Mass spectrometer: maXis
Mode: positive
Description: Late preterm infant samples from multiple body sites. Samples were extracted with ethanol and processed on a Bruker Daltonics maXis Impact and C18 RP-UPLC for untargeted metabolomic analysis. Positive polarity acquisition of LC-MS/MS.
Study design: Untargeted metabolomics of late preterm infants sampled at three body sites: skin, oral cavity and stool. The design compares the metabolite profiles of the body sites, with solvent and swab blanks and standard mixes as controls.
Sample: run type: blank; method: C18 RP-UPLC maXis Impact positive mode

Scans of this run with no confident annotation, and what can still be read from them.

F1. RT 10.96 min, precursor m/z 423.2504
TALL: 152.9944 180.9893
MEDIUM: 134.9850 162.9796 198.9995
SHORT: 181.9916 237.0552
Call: Tentatively dibutyl 2-dibutoxyphosphorylbutanedioate, CCCCOC(=O)CC(C(=O)OCCCC)P(=O)(OCCCC)OCCCC (C20H39O7P, [M+H]+). This scan alone may not settle the call.
Structure candidates for C20H39O7P [M+H]+, most likely first: 0.58 dibutyl 2-dibutoxyphosphorylbutanedioate, CCCCOC(=O)CC(C(=O)OCCCC)P(=O)(OCCCC)OCCCC | 0.42 other
Peaks: 134.9850 C3H4O4P+ | 152.9944 C3H6O5P+ | 162.9796 C4H4O5P+ | 180.9893 C4H6O6P+ | 198.9995 C4H8O7P+ | 237.0552 C8H14O6P+

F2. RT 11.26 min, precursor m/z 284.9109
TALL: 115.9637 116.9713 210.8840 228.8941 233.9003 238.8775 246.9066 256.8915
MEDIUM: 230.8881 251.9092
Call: Reads as inorganic or metal-containing ion.

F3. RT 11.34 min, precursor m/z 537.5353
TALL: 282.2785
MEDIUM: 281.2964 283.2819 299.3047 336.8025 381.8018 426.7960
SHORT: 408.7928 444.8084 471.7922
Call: Tentatively N-[2-(hexadecanoylamino)ethyl]hexadecanamide, CCCCCCCCCCCCCCCC(=O)NCCNC(=O)CCCCCCCCCCCCCCC or a related isomer (C34H68N2O2, [M+H]+). Likely class: Fatty Acyls. This scan alone may not settle the call.
Structure candidates for C34H68N2O2 [M+H]+, most likely first: 0.53 N-[2-(hexadecanoylamino)ethyl]hexadecanamide, CCCCCCCCCCCCCCCC(=O)NCCNC(=O)CCCCCCCCCCCCCCC | 0.47 other
Peaks: 281.2964 C18H37N2+ | 282.2785 C18H36NO+ | 299.3047 C18H39N2O+

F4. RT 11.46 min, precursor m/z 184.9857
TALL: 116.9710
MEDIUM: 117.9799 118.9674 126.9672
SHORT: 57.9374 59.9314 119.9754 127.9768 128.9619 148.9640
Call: Reads as inorganic or metal-containing ion.

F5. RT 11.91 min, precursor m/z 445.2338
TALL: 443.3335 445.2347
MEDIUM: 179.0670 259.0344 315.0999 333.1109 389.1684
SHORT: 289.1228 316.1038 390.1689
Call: Best ion formula, uncertain: C20H39NaO7P+.

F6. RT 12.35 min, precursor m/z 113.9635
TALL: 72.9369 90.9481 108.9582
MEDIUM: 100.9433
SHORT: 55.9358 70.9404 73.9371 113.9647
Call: Reads as inorganic or metal-containing ion.

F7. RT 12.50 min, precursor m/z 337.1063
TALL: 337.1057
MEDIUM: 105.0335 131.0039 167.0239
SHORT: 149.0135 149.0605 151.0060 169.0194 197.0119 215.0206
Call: Best ion formula, uncertain: C18H18NaO5+. This scan alone may not settle the call.
